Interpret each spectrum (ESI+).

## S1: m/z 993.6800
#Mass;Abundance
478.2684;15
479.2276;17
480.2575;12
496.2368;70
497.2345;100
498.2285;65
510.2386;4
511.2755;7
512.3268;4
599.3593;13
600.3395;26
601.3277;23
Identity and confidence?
Best ion formula, uncertain: C48H101N2O14P2+. What was isolated is the M+2 isotope of that ion. Retention time: 7.5 min.

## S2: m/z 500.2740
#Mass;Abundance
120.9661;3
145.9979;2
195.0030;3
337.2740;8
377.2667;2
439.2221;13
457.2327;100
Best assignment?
Tentatively the lipid LPE 18:2 (C23H44NO7P, [M+Na]+). Retention time: 7.0 min.

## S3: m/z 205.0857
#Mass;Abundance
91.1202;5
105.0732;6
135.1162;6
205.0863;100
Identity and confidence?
Best ion formula, uncertain: C12H13O3+. This scan alone may not settle the call. Retention time: 7.1 min.

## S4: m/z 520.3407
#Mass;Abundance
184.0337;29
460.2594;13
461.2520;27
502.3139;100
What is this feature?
Best ion formula, uncertain: C26H51NO7P+. This scan alone may not settle the call. Much of the strong signal is not assigned to this ion. Retention time: 7.3 min.

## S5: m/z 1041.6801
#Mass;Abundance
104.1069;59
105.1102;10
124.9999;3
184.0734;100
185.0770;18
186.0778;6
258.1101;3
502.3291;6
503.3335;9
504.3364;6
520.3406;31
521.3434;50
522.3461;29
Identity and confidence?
Best ion formula, uncertain: C52H101N2O14P2+. What was isolated is the M+2 isotope of that ion. Retention time: 6.9 min.

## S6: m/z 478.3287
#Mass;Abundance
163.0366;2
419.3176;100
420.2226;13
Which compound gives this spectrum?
Tentatively the lipid LPC O-16:2 (C24H48NO6P, [M+H]+). This scan alone may not settle the call. Retention time: 7.5 min.

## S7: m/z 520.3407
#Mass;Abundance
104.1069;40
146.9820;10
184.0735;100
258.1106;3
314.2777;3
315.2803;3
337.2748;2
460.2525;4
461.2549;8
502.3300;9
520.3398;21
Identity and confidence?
Tentatively the lipid LPC 18:2 (C26H50NO7P, [M+H]+). Retention time: 7.3 min.

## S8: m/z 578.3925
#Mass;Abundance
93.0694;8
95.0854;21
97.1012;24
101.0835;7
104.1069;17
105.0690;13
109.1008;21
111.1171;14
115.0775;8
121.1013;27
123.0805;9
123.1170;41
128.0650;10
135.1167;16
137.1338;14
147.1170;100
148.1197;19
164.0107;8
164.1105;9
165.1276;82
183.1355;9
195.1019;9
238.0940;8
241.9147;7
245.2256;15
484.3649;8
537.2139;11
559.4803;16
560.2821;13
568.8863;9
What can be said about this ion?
By mass alone: 165.1276 C11H17O+, 147.1170 C11H15+, 123.1170 C9H15+. Retention time: 7.0 min.

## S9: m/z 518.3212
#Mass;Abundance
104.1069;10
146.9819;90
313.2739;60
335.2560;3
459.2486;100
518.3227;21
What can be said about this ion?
Tentatively the lipid LPC 16:0 (C24H50NO7P, [M+Na]+). Retention time: 7.4 min.

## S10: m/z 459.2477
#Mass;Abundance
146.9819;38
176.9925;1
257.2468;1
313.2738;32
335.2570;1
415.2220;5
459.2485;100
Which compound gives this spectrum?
[M+Na]+ of C21H41O7P; a weak lead is C=COP(=O)(O)OCC(O)COC(=O)CCCCCCCCCCCCCCC or something close to it. Class: Glycerophospholipids. Retention time: 7.6 min.
Candidates for C21H41O7P [M+Na]+, with the chance of each: C=COP(=O)(O)OCC(O)COC(=O)CCCCCCCCCCCCCCC (25%); CCCCCCCCCCCCCCCC(=O)OCC(O)COP1(=O)OCCO1 (in silico) (10%); other (65%)

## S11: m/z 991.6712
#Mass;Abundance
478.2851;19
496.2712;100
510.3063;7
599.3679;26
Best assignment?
Ion formula C48H101N2O14P2+; adduct and structure open. This scan alone may not settle the call. Retention time: 7.5 min.

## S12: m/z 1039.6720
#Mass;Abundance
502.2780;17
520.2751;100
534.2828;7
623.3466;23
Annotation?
Best ion formula, uncertain: C52H101N2O14P2+. This scan alone may not settle the call. Much of the strong signal is not assigned to this ion. Retention time: 6.8 min.

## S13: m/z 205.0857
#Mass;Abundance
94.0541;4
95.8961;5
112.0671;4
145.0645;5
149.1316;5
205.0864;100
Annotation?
Best ion formula, uncertain: C12H13O3+. Retention time: 7.5 min.

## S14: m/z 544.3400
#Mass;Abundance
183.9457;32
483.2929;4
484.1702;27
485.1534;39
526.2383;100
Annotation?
Ion formula C28H51NO7P+; adduct and structure open. This scan alone may not settle the call. Much of the strong signal is not assigned to this ion. Retention time: 6.9 min.

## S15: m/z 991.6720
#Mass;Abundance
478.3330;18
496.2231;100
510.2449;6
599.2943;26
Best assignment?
Ion formula C48H101N2O14P2+; adduct and structure open. This scan alone may not settle the call. Retention time: 7.7 min.

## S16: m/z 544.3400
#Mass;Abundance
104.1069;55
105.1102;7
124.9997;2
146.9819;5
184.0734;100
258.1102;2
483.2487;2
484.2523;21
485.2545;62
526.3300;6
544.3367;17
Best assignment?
Likely the lipid LPC 20:4 (C28H50NO7P, [M+H]+). Retention time: 6.9 min.

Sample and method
Organism: Homo sapiens
Mass spectrometer: LTQ Velos ETD
Clinical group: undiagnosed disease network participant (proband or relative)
Method: LC-MS/MS lipidomics, positive mode
Material: blood plasma
Title: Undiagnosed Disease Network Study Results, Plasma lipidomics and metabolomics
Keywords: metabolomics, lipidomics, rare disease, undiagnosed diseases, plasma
